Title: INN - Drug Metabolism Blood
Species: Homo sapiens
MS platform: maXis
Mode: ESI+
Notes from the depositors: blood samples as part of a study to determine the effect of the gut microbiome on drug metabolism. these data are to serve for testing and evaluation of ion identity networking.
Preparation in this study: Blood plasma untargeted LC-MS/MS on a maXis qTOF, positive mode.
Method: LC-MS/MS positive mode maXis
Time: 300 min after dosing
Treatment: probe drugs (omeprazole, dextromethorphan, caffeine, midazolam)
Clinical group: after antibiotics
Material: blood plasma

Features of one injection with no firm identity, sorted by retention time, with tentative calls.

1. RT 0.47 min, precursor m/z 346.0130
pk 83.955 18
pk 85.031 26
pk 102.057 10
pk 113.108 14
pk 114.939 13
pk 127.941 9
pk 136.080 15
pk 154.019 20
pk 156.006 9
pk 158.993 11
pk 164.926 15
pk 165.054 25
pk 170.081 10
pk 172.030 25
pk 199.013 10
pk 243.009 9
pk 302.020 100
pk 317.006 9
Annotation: Mass differences fit CO2 to 302.020. Fragments with one fitting formula: 113.108 C6H13N2+. No formula scored well. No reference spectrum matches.

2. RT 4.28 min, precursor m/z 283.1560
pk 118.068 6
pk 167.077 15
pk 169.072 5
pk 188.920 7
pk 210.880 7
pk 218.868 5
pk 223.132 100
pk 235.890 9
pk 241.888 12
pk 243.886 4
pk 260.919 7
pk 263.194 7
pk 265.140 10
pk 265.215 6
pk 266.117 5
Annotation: Best ion formula, uncertain: C15H23O5+. Another ion of the same compound would help confirm this.
Annotated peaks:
- 223.132 C13H19O3+ (loss of C2H4O2)

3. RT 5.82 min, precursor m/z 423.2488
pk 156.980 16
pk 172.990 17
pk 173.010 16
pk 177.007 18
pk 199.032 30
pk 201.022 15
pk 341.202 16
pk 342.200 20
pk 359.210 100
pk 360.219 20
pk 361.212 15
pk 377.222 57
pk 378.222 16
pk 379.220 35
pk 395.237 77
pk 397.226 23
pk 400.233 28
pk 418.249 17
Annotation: No formula scored well. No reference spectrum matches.

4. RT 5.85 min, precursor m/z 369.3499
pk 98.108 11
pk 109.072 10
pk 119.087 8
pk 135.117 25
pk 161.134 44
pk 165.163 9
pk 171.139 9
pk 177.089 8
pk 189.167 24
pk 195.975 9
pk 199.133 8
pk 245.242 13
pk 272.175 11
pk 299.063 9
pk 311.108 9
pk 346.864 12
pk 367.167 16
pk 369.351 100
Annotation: No formula scored well. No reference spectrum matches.

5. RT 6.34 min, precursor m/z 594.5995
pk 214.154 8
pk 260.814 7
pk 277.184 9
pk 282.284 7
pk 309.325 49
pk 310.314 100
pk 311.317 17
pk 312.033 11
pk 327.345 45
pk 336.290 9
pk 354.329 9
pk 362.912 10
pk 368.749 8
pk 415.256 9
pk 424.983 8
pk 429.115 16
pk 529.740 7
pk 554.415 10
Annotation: Ion C38H77N2O2+, likely [M+H]+ of C38H76N2O2; structure open. What was isolated is the M+1 isotope of that ion.
